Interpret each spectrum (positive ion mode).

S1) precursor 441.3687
57.0704(11) C4H9+
60.0449(5) C2H6NO+
74.0605(16) C3H8NO+
74.0970(100) C4H12N+
75.1001(4)
76.0762(5) C3H10NO+
81.0701(6) C6H9+
95.0856(5) C7H11+
107.0856(8) C8H11+
116.0706(6) C5H10NO2+
159.1168(4) C12H15+
171.1169(4) C13H15+
191.1790(15) C14H23+
289.2133(5) C14H29N2O4+
ID: Tentative composition C25H49N2O4+. Another ion of the same compound would help confirm this. Observed at 7.9 min.

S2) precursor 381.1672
74.0970(100)
99.0810(23) C6H11O+
125.0599(25) C7H9O2+
149.0962(13) C10H13O+
173.1324(25) C13H17+
209.1165(13)
241.1945(11) C18H25+
269.1898(62) C19H25O+
270.1933(14)
287.2005(51)
305.2118(11)
321.1466(16) C19H22NaO3+
349.1416(27) C20H22NaO4+
381.1661(48) C21H26NaO5+ (precursor)
ID: C21H26NaO5+; most likely C21H26O5 as [M+Na]+. No structure assigned. Another ion of the same compound would help confirm this. Observed at 7.9 min.

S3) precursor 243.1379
95.0861(56) C7H11+
107.0854(62) C8H11+
109.1013(47) C8H13+
119.0857(50) C9H11+
121.0286(52) C7H5O2+
121.1016(39)
145.1008(54) C11H13+
147.1163(41) C11H15+
159.1171(63) C12H15+
161.1321(44) C12H17+
173.1324(99) C13H17+
187.1481(100) C14H19+
217.2196(69)
243.1382(43) C16H19O2+ (precursor)
ID: Tentative composition C16H19O2+. Observed at 8.1 min.

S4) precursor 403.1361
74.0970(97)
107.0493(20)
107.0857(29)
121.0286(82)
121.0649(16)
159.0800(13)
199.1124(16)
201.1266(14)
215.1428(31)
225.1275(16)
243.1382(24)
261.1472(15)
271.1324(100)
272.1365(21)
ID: Fragments with one fitting formula: 121.0649 C8H9O+, 107.0857 C8H11+, 107.0493 C7H7O+, 74.0970 C4H12N+. No confident formula. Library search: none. Observed at 8.1 min.

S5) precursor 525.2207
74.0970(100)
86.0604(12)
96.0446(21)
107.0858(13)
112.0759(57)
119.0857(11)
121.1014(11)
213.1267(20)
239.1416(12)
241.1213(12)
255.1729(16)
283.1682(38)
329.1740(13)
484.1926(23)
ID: Fragments with one fitting formula: 119.0857 C9H11+, 112.0759 C6H10NO+, 107.0858 C8H11+, 96.0446 C5H6NO+, 86.0604 C4H8NO+, 74.0970 C4H12N+. No confident formula. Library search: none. Observed at 8.1 min.

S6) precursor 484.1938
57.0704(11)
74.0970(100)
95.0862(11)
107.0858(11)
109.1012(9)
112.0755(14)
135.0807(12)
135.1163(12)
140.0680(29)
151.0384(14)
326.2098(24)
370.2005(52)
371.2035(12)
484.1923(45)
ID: Fragments with one fitting formula: 135.0807 C9H11O+, 112.0755 C6H10NO+, 109.1012 C8H13+, 107.0858 C8H11+, 74.0970 C4H12N+, 57.0704 C4H9+. No confident formula. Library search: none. Observed at 8.1 min.

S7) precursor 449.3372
57.0706(13) C4H9+
74.0970(100) C4H12N+
81.0704(5) C6H9+
95.0859(5) C7H11+
107.0854(5) C8H11+
284.2134(18) C20H28O+•
285.2172(6)
300.2328(7) C20H30NO+
313.2151(6)
314.2104(12)
342.2431(5)
343.2502(47) C22H33NO2+•
344.2522(14)
376.2459(5)
ID: Tentative composition C26H45N2O4+. Observed at 8.2 min.
Candidates for C26H44N2O4 [M+H]+, with the chance of each: CCN(CC)C(=O)C1CCC2C3CCC4N(C)C(=O)C(OC)(OC)CC4(C)C3CCC12C (10%) | not listed (90%)

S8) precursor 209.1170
71.0496(3)
81.0702(5) C6H9+
93.0703(3)
107.0856(8) C8H11+
109.1015(3)
121.1012(5)
123.0807(11) C8H11O+
131.0851(6) C10H11+
133.1011(3)
149.0960(100) C10H13O+
150.0992(11)
153.0916(7) C9H13O2+
155.0847(3)
192.1024(4)
ID: C12H17O3+; most likely C12H16O3 as [M+H]+. No structure assigned. Observed at 8.2 min.

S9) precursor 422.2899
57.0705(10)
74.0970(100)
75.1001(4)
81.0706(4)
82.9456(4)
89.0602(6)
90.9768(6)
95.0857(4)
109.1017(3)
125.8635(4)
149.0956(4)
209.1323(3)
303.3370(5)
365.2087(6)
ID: Formula candidates: C24H40NO5+, score 0.65. Under C24H40NO5+: fragment formulas: 95.0857 C7H11+, 74.0970 C4H12N+, 57.0705 C4H9+. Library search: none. Observed at 8.3 min.

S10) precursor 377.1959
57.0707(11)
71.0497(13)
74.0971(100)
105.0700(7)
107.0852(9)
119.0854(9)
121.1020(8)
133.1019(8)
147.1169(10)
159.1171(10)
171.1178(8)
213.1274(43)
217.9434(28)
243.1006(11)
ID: Fragments with one fitting formula: 159.1171 C12H15+, 147.1169 C11H15+, 119.0854 C9H11+, 105.0700 C8H9+, 71.0497 C4H7O+. No confident formula. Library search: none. Observed at 8.4 min.

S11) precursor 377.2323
57.0705(10) C4H9+
74.0970(100)
81.0704(12) C6H9+
95.0856(10) C7H11+
105.0702(14) C8H9+
107.0857(11) C8H11+
123.0439(14) C7H7O2+
133.1008(13)
135.1165(14) C10H15+
145.1015(24) C11H13+
147.1171(11) C11H15+
161.1324(39) C12H17+
175.1482(21) C13H19+
203.1433(39) C14H19O+
ID: Composition C22H33O5+; not identified further. Observed at 8.4 min.

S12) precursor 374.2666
74.0970(65) C4H12N+
81.0703(8) C6H9+
107.0854(9) C8H11+
119.0853(12) C9H11+
123.0441(13) C7H7O2+
133.1008(11)
145.1010(18) C11H13+
147.1165(9) C11H15+
161.1323(27) C12H17+
175.1486(22) C13H19+
203.1431(36) C14H19O+
217.2401(19)
315.2292(100) C19H32NaO2+
316.2330(20)
ID: Tentative composition C21H37NNaO3+. Another ion of the same compound would help confirm this. Observed at 8.5 min.

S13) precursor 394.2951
57.0704(10) C4H9+
62.9823(5)
74.0970(100) C4H12N+
75.1001(4)
80.9481(6)
81.0700(6) C6H9+
95.0858(4) C7H11+
109.1012(5) C8H13+
119.0855(4) C9H11+
133.1006(5)
161.1324(6) C12H17+
187.1106(6)
218.7834(6)
218.8102(13)
ID: Tentative composition C23H40NO4+. Observed at 8.5 min.

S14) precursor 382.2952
69.0705(16) C5H9+
74.0970(100)
95.0860(18) C7H11+
97.0652(13) C6H9O+
125.0599(60) C7H9O2+
147.1163(17) C11H15+
161.1324(21) C12H17+
163.1479(21) C12H19+
179.1429(17) C12H19O+
189.1273(26) C13H17O+
269.1899(22) C19H25O+
287.2009(35) C19H27O2+
305.2114(28) C19H29O3+
333.2068(26)
ID: Tentative composition C22H40NO4+. Observed at 8.6 min.

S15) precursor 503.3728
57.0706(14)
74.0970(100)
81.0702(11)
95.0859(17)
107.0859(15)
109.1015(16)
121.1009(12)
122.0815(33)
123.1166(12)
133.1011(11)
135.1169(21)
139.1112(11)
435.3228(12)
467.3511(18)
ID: Tentative composition C31H51O5+. Observed at 8.6 min.

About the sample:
Source given for the study: environmental samples
Acquired on: Q Exactive HF
Preparation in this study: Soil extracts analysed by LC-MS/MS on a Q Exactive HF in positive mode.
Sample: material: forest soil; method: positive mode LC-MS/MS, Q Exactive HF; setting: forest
Project: Tuebingen Forest Soil Meta-Metabolome
Tags: Soil, Meta-Metabolome
MassIVE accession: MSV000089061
